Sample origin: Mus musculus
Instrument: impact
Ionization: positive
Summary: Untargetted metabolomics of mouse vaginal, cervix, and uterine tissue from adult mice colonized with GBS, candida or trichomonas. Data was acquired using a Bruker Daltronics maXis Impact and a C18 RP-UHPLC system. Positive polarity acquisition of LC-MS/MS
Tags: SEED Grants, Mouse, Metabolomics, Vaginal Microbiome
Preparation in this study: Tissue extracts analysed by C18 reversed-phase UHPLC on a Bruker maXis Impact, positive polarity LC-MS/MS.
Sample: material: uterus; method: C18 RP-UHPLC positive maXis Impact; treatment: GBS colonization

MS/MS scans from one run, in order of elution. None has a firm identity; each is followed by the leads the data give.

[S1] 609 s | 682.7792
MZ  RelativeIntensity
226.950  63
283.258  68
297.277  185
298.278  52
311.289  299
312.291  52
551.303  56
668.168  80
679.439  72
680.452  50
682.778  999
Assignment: Reads as inorganic or metal-containing ion. This scan alone may not settle the call.

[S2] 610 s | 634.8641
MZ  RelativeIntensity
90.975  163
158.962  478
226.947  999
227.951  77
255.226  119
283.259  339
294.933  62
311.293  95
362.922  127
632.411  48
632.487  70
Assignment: Reads as inorganic or metal-containing ion.

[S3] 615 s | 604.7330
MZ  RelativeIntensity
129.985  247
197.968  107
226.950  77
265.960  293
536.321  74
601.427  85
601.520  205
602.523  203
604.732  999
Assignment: Reads as inorganic or metal-containing ion.

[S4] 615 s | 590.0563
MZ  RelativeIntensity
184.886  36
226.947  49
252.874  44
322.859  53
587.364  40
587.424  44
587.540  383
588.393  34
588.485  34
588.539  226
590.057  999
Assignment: Reads as inorganic or metal-containing ion.

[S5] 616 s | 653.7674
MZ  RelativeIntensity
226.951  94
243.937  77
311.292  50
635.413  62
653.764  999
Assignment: Reads as inorganic or metal-containing ion. This scan alone may not settle the call.

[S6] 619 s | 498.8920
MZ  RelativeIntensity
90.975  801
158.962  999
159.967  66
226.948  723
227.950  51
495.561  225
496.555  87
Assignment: Reads as inorganic or metal-containing ion.

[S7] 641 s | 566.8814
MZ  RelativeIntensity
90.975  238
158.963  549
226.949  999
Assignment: Reads as inorganic or metal-containing ion.

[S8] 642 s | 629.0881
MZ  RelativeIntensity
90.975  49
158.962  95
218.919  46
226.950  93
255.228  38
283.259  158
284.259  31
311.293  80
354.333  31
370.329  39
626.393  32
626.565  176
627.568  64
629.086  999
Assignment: Reads as inorganic or metal-containing ion. This scan alone may not settle the call.

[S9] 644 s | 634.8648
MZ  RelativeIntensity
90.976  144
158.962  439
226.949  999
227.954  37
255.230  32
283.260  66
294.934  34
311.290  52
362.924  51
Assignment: Reads as inorganic or metal-containing ion.

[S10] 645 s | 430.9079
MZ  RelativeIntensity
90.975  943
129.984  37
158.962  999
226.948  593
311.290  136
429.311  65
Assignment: Reads as inorganic or metal-containing ion.

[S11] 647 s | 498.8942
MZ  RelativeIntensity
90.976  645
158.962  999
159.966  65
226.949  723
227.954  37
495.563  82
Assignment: Reads as inorganic or metal-containing ion.

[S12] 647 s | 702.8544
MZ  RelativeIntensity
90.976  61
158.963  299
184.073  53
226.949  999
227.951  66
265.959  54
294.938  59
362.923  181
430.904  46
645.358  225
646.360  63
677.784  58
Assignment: Probably not a sample metabolite as such: salt cluster ion, C7H14O21P2Na9+.

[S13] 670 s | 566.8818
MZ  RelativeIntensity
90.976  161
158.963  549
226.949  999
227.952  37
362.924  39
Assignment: Reads as inorganic or metal-containing ion.

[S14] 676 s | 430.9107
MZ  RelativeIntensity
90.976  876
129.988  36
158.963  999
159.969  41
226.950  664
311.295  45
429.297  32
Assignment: Reads as inorganic or metal-containing ion.

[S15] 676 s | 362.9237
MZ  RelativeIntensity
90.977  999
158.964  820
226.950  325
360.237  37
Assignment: Reads as inorganic or metal-containing ion.
